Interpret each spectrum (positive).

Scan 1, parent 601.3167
	179.0693:16
	259.0362:10
	287.1012:3
	315.1010:53
	316.1009:5
	337.1089:4
	365.1410:4
	443.1818:5 "C19H33NaO8P+"
	445.2075:3
	471.1826:10
	489.1967:4
	499.2516:13
	500.2488:6
	527.2433:18 "C24H41NaO9P+ (C4H10O lost)"
	545.2555:11 "C24H43NaO10P+ (C4H8 lost)"
	546.2634:6
	601.3136:100 "C28H51NaO10P+ precursor"
Assignment: C28H51NaO10P+; most likely C28H51O10P as [M+Na]+. No structure assigned. A better scan would help confirm this. Retention time: 8.2 min.

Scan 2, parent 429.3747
	95.0859:4 "C7H11+"
	135.0810:6 "C9H11O+"
	137.0962:8 "C9H13O+"
	149.0957:13 "C10H13O+"
	151.0762:9 "C9H11O2+"
	163.1116:16 "C11H15O+"
	165.0596:7
	165.0916:100 "C10H13O2+"
	166.0953:9
	167.0712:23
	173.0985:4 "C12H13O+"
	175.1130:8 "C12H15O+"
	177.0911:20 "C11H13O2+"
	177.1291:4 "C12H17O+"
	191.1078:19 "C12H15O2+"
	193.0856:4
	201.1304:4
	203.1053:4 "C13H15O2+"
	205.1221:16 "C13H17O2+"
	219.1387:10 "C14H19O2+"
	303.2334:4
	429.3736:14 "C29H49O2+ precursor"
Assignment: Ion formula probably C29H49O2+. Retention time: 10.2 min.
Ranked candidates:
Cc1c(C)c2c(c(C)c1O)C=CC(C)(CCCC(C)CCCC(C)CCCC(C)C)O2 as [M+H]+ 0.30
Tocopherylquinone, CC1=C(C)C(=O)C(CCC(C)(O)CCCC(C)CCCC(C)CCCC(C)C)=C(C)C1=O as [M+H-H2O]+ 0.07
other 0.63

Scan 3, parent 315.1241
	105.0349:35 "C7H5O+"
	106.0371:2
	149.0608:100 "C9H9O2+"
	150.0646:13
Assignment: Likely Diethylene glycol dibenzoate, O=C(OCCOCCOC(=O)c1ccccc1)c1ccccc1 or a close isomer (C18H18O5, [M+H]+). Retention time: 7.7 min.
Ranked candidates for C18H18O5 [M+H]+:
Diethylene glycol dibenzoate, O=C(OCCOCCOC(=O)c1ccccc1)c1ccccc1 0.42
other 0.58

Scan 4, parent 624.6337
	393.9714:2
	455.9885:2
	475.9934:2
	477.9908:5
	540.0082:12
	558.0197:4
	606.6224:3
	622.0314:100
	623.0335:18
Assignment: Ion formula probably C40H82NO3+. Much of the strong signal is not assigned to this ion. Retention time: 10.2 min.

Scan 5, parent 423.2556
	89.0614:5 "C4H9O2+"
	133.0903:3
	134.9854:13 "C3H4O4P+"
	152.9959:54 "C3H6O5P+"
	161.0318:2
	162.9810:34 "C4H4O5P+"
	163.9833:3
	180.9913:100 "C4H6O6P+"
	181.9943:8
	199.0021:22
	215.0262:3
	237.0561:5
Assignment: Ion formula probably C20H40O7P+. A better scan would help confirm this. Retention time: 7.5 min.
Ranked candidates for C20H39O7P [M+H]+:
dibutyl 2-dibutoxyphosphorylbutanedioate, CCCCOC(=O)CC(C(=O)OCCCC)P(=O)(OCCCC)OCCCC 0.33
other 0.67

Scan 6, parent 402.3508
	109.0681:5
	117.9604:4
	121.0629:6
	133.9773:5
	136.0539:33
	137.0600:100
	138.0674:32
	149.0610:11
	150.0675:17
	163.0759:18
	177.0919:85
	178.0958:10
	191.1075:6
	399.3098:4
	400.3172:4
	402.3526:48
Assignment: Formula candidates: C23H49NO2P+, score 0.09. Retention time: 10.2 min.

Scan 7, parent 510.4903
	224.2388:11 "C15H30N+"
	236.2389:100 "C16H30N+"
	237.2411:19
	238.2447:2
	252.2680:4
	254.2496:18 "C16H32NO+"
	255.2528:2
	264.2698:28 "C18H34N+"
	265.2728:7
	282.2820:5 "C18H36NO+"
	492.4831:4
Assignment: A weak lead: Cer 32:1;O2, C32H63NO3, [M+H]+. Retention time: 10.3 min.

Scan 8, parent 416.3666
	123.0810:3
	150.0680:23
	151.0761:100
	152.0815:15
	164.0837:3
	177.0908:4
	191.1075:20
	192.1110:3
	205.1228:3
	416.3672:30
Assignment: Formula candidates: C26H46N3O+, score 0.47. Retention time: 10.4 min.

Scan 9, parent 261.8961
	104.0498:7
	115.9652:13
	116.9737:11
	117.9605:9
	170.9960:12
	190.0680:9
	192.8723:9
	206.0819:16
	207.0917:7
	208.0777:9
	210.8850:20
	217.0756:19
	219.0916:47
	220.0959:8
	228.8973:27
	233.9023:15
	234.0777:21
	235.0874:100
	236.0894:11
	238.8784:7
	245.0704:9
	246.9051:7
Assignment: Likely inorganic or metal-containing ion. A better scan would help confirm this. Retention time: 10.3 min.

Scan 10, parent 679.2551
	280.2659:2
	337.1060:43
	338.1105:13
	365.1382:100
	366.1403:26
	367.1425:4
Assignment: Formula candidates: C40H39O10+, score 0.17. Retention time: 9.8 min.

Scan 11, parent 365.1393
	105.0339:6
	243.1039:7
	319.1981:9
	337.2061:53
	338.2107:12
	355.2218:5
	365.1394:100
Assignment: Composition C20H22NaO5+; not identified further. A better scan would help confirm this. Retention time: 8.1 min.

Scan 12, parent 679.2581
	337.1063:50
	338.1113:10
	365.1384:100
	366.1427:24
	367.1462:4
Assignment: Formula candidates: C33H43O15+, score 0.16; C40H39O10+, score 0.10; C28H43N2O17+, score 0.09. Retention time: 8.7 min.

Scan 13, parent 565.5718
	264.2707:4
	281.2975:13 "C18H37N2+"
	282.2820:100 "C18H36NO+"
	283.2852:22
	299.3100:18
	300.3025:4
	309.3286:16 "C20H41N2+"
	310.3122:97 "C20H40NO+"
	311.3205:13
	327.3395:41 "C20H43N2O+"
	328.3399:7
	337.1054:8
	563.3761:5
	565.5661:9 "C36H73N2O2+ precursor"
Assignment: Likely N-[2-(hexadecanoylamino)ethyl]octadecanamide, CCCCCCCCCCCCCCCCCC(=O)NCCNC(=O)CCCCCCCCCCCCCCC or a close isomer (C36H72N2O2, [M+H]+). Likely class: Fatty Acyls. Retention time: 9.2 min.
Ranked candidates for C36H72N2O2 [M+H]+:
N-[2-(hexadecanoylamino)ethyl]octadecanamide, CCCCCCCCCCCCCCCCCC(=O)NCCNC(=O)CCCCCCCCCCCCCCC 0.73
other 0.27

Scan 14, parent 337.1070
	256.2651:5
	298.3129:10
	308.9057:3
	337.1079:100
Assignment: Ion formula probably C18H18NaO5+. A better scan would help confirm this. Retention time: 9.1 min.

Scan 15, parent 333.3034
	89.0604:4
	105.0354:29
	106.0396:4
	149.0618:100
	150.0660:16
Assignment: Ion formula probably C19H41O4+. A better scan would help confirm this. Much of the strong signal is not assigned to this ion. Retention time: 7.5 min.

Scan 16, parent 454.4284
	97.0651:5 "C6H9O+"
	121.1028:7 "C9H13+"
	138.1284:62 "C9H16N+"
	139.1335:6
	149.0602:13
	166.1241:27 "C10H16NO+"
	184.1345:59 "C10H18NO2+"
	268.3005:19 "C18H38N+"
	269.3013:9
	270.3165:100 "C18H40N+"
	271.3191:22
	408.4247:39 "C27H54NO+ (CH2O2 lost)"
	409.4261:12
	436.4147:26 "C28H54NO2+ (H2O lost)"
	437.4208:7
	452.5235:7
Assignment: [M+H]+ of C28H55NO3; a weak lead is 10-(octadecylamino)-10-oxodecanoic acid, CCCCCCCCCCCCCCCCCCNC(=O)CCCCCCCCC(=O)O or something close to it. A better scan would help confirm this. Retention time: 9.2 min.
Ranked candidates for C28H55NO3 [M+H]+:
10-(octadecylamino)-10-oxodecanoic acid, CCCCCCCCCCCCCCCCCCNC(=O)CCCCCCCCC(=O)O 0.63
other 0.37

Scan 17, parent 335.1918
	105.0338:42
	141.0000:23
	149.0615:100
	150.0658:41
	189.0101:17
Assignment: Formula candidates: C17H27N4OS+, score 0.10. Retention time: 7.7 min.

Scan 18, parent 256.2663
	88.0772:18 "C4H10NO+"
	102.0932:12 "C5H12NO+"
	116.1098:5
	256.2663:100 "C16H34NO+ precursor"
Assignment: [M+H]+ of C16H33NO; a weak lead is Palmitamide, CCCCCCCCCCCCCCCC(N)=O or something close to it. Retention time: 7.8 min.
Ranked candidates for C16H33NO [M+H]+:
Palmitamide, CCCCCCCCCCCCCCCC(N)=O 0.49
N-methylpentadecanamide, CCCCCCCCCCCCCCC(=O)NC 0.05
other 0.46

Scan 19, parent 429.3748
	135.0798:4 "C9H11O+"
	137.0963:6 "C9H13O+"
	139.0775:4 "C8H11O2+"
	149.0965:9 "C10H13O+"
	151.0765:12 "C9H11O2+"
	163.1124:15 "C11H15O+"
	165.0552:9
	165.0919:100 "C10H13O2+"
	166.0951:9
	167.0707:32
	175.1132:8 "C12H15O+"
	177.0917:18 "C11H13O2+"
	177.1281:5 "C12H17O+"
	179.0717:5
	191.1073:15 "C12H15O2+"
	193.0871:8
	203.1075:4 "C13H15O2+"
	205.1229:17 "C13H17O2+"
	207.1017:6
	219.1397:9 "C14H19O2+"
	233.1561:7 "C15H21O2+"
	429.3755:17 "C29H49O2+ precursor"
Assignment: C29H49O2+; most likely C29H48O2 as [M+H]+. No structure assigned. Retention time: 10.2 min.
Ranked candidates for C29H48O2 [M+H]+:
C=C(C)CCCC(C)CCCC(C)CCCC1(C)CCc2c(C)c(O)c(C)c(C)c2O1 0.30
C=C(C)C(CCC(C)CCCC(C)C)CCC1(C)CCc2c(C)c(O)c(C)c(C)c2O1 0.03
other 0.67

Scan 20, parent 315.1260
	105.0347:35 "C7H5O+"
	106.0398:3
	149.0615:100 "C9H9O2+"
	150.0650:10
Assignment: Likely Diethylene glycol dibenzoate, O=C(OCCOCCOC(=O)c1ccccc1)c1ccccc1 or a close isomer (C18H18O5, [M+H]+). Retention time: 7.6 min.
Ranked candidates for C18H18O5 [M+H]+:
Diethylene glycol dibenzoate, O=C(OCCOCCOC(=O)c1ccccc1)c1ccccc1 0.45
other 0.55

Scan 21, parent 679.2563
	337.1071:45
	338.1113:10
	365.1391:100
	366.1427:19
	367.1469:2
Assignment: Formula candidates: C40H39O10+, score 0.16. Retention time: 8.2 min.

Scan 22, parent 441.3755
	95.0860:4 "C7H11+"
	123.1212:4
	135.1177:6 "C10H15+"
	149.1358:3
	177.1642:5 "C13H21+"
	184.0748:4
	189.1661:5 "C14H21+"
	233.1930:3 "C16H25O+"
	235.1703:6 "C15H23O2+"
	287.2400:8 "C20H31O+"
	303.2354:4 "C20H31O2+"
	423.3640:6 "C30H47O+ (H2O lost)"
	438.3493:8
	438.5067:19
	439.3737:3
	439.5079:4
	441.3759:100
Assignment: Composition C30H49O2+; not identified further. A better scan would help confirm this. Retention time: 8.9 min.
Ranked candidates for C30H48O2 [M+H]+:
11-oxo-alpha-amyrin, CC1CCC2(C)CCC3(C)C(=CC(=O)C4C5(C)CCC(O)C(C)(C)C5CCC43C)C2C1C 0.12
other 0.88

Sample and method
Species: Homo sapiens
MS platform: maXis
Preparation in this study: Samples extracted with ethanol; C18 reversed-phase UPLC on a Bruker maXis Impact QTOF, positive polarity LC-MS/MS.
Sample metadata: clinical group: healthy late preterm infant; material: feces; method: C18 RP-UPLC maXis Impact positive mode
